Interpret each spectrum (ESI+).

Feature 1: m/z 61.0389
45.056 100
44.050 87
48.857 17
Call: Best ion formula, uncertain: CH5N2O+. This scan alone may not settle the call. Much of the strong signal is not assigned to this ion. Retention time: 2.1 min. Collision energy 20.

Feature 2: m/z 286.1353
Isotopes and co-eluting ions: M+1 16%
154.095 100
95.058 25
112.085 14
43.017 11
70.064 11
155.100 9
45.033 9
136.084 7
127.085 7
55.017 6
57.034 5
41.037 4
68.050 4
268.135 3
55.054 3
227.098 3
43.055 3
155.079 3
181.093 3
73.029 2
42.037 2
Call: C12H20N3O5+; most likely C12H19N3O5 as [M+H]+. No structure assigned. Estimated probability 0.78. Retention time: 2.1 min. Collision energy 20.
Peak formulas, by exact mass: 154.095 = C7H12N3O+ | 136.084 = C7H10N3+ | 127.085 = C6H11N2O+ | 112.085 = C5H10N3+ | 95.058 = C5H7N2+ | 70.064 = C4H8N+ | 57.034 = C3H5O+ | 55.017 = C3H3O+ | 45.033 = C2H5O+ | 43.017 = C2H3O+ | 41.037 = C3H5+
Ranked candidates for C12H19N3O5 [M+H]+: CC(=O)NCCc1cn(C2OC(CO)C(O)C2O)cn1 (in silico): 0.17 | none of these: 0.83

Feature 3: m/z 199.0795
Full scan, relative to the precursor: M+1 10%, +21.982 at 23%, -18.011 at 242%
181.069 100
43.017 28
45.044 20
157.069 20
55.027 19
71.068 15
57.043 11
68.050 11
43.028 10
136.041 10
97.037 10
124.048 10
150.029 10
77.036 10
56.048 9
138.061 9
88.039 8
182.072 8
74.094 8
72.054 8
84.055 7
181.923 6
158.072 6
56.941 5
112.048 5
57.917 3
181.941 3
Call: Ion formula C7H11N4O3+; adduct and structure open. This scan alone may not settle the call. Retention time: 2.1 min. Collision energy 20.

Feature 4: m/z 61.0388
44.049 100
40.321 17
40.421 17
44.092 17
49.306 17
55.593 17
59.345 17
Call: Ion formula CH5N2O+; adduct and structure open. This scan alone may not settle the call. Much of the strong signal is not assigned to this ion. Retention time: 2.1 min. Collision energy 20.

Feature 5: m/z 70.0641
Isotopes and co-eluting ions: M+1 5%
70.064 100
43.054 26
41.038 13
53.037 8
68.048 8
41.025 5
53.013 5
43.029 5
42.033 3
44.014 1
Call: C4H8N+; most likely C4H7N as [M+H]+. No structure assigned. Estimated probability 0.85. Retention time: 2.1 min. Collision energy 20.
Peak formulas, by exact mass: 70.064 = C4H8N+ precursor | 53.037 = C4H5+ loss of NH3 | 43.054 = C3H7+ loss of HCN | 42.033 = C2H4N+ loss of C2H4 | 41.038 = C3H5+ loss of CH3N

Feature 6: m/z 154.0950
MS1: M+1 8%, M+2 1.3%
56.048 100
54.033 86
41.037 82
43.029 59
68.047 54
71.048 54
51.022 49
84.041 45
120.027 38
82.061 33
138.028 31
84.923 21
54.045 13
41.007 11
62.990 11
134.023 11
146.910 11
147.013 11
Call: Best ion formula, uncertain: C7H12N3O+. This scan alone may not settle the call. Estimated probability 0.75. Retention time: 2.1 min. Collision energy 20.
Peak formulas, by exact mass: 71.048 = C4H7O+ loss of C3H5N3 | 68.047 = C4H6N+ loss of C3H6N2O | 56.048 = C3H6N+ loss of C4H6N2O | 54.033 = C3H4N+ | 51.022 = C4H3+ | 41.037 = C3H5+

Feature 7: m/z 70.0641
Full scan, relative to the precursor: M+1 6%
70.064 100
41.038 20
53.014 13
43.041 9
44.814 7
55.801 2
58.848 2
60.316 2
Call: C4H8N+; most likely C4H7N as [M+H]+. No structure assigned. This scan alone may not settle the call. Estimated probability 0.86. Retention time: 2.1 min. Collision energy 20.
Peak formulas, by exact mass: 70.064 = C4H8N+ precursor | 41.038 = C3H5+ loss of CH3N
Ranked candidates for C4H7N [M+H]+: 1-Pyrroline, C1=NCCC1: 0.14 | Butyronitrile, CCCC#N: 0.08 | none of these: 0.78

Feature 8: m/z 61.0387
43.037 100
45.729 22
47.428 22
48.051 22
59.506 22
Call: Ion formula CH5N2O+; adduct and structure open. This scan alone may not settle the call. Much of the strong signal is not assigned to this ion. Retention time: 2.1 min. Collision energy 20.

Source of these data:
Organism: Homo sapiens
Acquired on: Bruker TIMS tof MS
Sample metadata: material: urine; extract: untreated raw urine; chromatography: Reversed phase; Bruker Intensity Solo 1.8 C18-2 (2.1 × 100 mm 1.8 μm 90 Å); sample source: Urine; factor: Metabolite peak Area
Project: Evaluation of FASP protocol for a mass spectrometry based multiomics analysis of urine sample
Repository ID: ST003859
